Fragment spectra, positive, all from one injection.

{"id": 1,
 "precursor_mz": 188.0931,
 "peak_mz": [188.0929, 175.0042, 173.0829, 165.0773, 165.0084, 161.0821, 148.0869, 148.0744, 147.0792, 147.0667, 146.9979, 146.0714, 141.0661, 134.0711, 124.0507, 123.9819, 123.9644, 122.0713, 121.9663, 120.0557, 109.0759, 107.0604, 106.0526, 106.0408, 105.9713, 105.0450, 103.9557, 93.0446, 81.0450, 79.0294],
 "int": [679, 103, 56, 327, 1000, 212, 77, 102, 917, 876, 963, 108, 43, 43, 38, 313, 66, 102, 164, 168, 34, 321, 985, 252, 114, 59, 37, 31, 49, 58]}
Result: Ion formula C9H10N5+; adduct and structure open. It comes off at 772 s.
Assigned peaks: 188.0929 precursor | 161.0821 C8H9N4+ (HCN lost) | 148.0869 C8H10N3+ (CN2 lost) | 148.0744 C7H8N4+• | 147.0792 C8H9N3+• | 147.0667 C7H7N4+ (C2H3N lost) | 146.0714 C8H8N3+ (CH2N2 lost) | 134.0711 C7H8N3+ (C2H2N2 lost) | 122.0713 C6H8N3+ (C3H2N2 lost) | 120.0557 C6H6N3+ (C3H4N2 lost) | 107.0604 C6H7N2+ (C3H3N3 lost) | 106.0526 C6H6N2+• | 106.0408 C5H4N3+ (C4H6N2 lost) | 105.0450 C6H5N2+ (C3H5N3 lost) | 81.0450 C4H5N2+ | 79.0294 C4H3N2+

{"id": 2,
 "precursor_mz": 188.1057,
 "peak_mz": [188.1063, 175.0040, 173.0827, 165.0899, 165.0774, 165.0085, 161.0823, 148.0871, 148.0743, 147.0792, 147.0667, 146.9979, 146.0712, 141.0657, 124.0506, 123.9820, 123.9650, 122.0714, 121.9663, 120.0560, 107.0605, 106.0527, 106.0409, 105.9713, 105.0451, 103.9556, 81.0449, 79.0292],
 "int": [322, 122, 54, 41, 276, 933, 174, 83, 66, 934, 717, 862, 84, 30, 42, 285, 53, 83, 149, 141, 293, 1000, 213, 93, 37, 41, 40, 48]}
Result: Small ions: 173.0827 C9H9N4+, 161.0823 C8H9N4+, 148.0871 C8H10N3+, 147.0667 C7H7N4+, 146.0712 C8H8N3+, 122.0714 C6H8N3+, 120.0560 C6H6N3+. It comes off at 775 s.

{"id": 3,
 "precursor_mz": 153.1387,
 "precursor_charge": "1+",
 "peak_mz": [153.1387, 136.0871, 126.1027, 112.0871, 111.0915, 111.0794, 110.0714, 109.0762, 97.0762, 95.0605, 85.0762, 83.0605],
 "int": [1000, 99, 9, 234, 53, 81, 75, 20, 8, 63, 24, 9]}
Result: Ion formula probably C9H17N2+. The call may need more than this one scan. It comes off at 777 s.

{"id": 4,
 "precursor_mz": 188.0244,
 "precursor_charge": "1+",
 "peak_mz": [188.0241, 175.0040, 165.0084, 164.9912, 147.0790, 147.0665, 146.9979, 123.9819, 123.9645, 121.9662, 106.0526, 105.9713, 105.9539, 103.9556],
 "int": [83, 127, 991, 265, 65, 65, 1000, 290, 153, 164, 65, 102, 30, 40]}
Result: Probably not a sample metabolite as such: iron adduct ion, FeC5H12N2O2+. It comes off at 784 s.

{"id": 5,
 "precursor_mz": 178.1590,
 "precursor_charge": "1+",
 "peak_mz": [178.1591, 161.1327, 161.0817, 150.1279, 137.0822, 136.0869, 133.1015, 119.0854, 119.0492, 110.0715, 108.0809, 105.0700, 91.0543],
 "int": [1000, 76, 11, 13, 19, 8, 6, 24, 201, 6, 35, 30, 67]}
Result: Ion C12H20N+, likely [M+H]+ of C12H19N; structure open. It comes off at 784 s.
Assigned peaks: 178.1591 precursor | 161.1327 C12H17+ (NH3 lost) | 150.1279 C10H16N+ (C2H4 lost) | 119.0854 C9H11+ (C3H9N lost) | 108.0809 C7H10N+ (C5H10 lost) | 105.0700 C8H9+ (C4H11N lost) | 91.0543 C7H7+ (C5H13N lost)

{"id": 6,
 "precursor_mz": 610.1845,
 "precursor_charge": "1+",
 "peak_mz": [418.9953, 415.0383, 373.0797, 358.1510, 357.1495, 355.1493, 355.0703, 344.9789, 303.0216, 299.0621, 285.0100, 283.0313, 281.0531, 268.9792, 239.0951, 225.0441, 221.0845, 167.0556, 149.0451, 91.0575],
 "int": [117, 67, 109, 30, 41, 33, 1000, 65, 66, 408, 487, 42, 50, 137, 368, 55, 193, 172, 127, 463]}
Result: Likely siloxane background ion. It comes off at 785 s.

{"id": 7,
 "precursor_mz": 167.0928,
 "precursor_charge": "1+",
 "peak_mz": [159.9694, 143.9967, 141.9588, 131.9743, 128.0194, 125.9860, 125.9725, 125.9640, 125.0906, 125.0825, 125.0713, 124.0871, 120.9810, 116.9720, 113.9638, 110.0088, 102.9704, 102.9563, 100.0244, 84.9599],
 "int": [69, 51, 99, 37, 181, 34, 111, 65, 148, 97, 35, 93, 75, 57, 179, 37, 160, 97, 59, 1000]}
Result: Ion formula C7H11N4O+; adduct and structure open. A better scan would help confirm this. Much of the strong signal is not assigned to this ion. It comes off at 785 s.

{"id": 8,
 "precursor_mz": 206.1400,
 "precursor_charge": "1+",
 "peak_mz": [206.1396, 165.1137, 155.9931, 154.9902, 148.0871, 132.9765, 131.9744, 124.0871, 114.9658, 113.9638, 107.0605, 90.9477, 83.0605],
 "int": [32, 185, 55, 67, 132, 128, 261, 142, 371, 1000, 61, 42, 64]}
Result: Ion formula C10H16N5+; adduct and structure open. Another ion of the same compound would help confirm this. Much of the strong signal is not assigned to this ion. It comes off at 786 s.

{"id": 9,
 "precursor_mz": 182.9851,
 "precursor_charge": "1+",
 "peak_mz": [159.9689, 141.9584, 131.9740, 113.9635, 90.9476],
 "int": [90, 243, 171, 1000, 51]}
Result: Likely inorganic or metal-containing ion. It comes off at 786 s.

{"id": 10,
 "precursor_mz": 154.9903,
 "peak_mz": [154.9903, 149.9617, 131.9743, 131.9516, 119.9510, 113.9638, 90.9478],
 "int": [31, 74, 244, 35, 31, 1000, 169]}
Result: Likely inorganic or metal-containing ion. It comes off at 787 s.

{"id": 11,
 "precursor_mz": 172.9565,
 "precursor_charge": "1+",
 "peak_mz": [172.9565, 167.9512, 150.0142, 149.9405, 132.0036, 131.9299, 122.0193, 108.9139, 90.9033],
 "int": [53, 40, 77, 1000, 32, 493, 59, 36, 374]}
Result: Likely inorganic or metal-containing ion. It comes off at 787 s.

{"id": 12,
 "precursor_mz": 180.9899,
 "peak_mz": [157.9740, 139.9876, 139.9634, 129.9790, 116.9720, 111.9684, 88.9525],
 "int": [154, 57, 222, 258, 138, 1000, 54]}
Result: Likely inorganic or metal-containing ion. It comes off at 787 s.

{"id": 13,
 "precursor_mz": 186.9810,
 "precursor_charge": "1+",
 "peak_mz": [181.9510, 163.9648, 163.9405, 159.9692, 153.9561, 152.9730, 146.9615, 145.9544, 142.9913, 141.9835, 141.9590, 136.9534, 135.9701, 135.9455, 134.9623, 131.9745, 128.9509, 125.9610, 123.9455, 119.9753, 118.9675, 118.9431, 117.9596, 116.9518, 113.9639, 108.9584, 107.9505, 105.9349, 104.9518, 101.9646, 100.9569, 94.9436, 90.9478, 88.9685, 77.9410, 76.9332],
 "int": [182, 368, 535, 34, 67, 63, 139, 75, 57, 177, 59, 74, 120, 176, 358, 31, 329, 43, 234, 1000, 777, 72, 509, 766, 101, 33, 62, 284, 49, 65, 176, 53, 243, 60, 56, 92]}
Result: Likely inorganic or metal-containing ion. It comes off at 787 s.

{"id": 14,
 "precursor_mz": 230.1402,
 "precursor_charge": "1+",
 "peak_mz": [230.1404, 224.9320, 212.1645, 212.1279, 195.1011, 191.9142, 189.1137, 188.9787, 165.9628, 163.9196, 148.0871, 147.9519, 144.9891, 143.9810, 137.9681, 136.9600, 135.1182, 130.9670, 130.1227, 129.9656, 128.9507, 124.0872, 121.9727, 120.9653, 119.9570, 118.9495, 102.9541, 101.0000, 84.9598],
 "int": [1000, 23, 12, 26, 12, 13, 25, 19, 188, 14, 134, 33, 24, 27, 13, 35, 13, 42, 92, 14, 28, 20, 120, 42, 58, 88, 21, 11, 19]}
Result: Ion formula C12H16N5+; adduct and structure open. Another ion of the same compound would help confirm this. It comes off at 788 s.

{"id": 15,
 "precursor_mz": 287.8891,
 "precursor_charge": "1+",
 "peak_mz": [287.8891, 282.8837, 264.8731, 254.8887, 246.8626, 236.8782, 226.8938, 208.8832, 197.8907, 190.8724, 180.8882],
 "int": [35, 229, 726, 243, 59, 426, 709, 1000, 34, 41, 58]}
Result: Likely inorganic or metal-containing ion. It comes off at 788 s.

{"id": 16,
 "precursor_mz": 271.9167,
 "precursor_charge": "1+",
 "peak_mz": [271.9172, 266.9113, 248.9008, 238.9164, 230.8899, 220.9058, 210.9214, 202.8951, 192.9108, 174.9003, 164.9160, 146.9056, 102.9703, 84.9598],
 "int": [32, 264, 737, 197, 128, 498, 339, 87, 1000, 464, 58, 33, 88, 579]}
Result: Likely inorganic or metal-containing ion. It comes off at 789 s.

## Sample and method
Source given for the study: environmental samples
MS platform: Q Exactive
Study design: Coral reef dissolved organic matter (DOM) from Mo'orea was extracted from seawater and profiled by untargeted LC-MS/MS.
Material: seawater DOM (PPL extract)
Setting: coral reef, Mo'orea
Method: Q Exactive LC-MS/MS, PPL extract
Dataset: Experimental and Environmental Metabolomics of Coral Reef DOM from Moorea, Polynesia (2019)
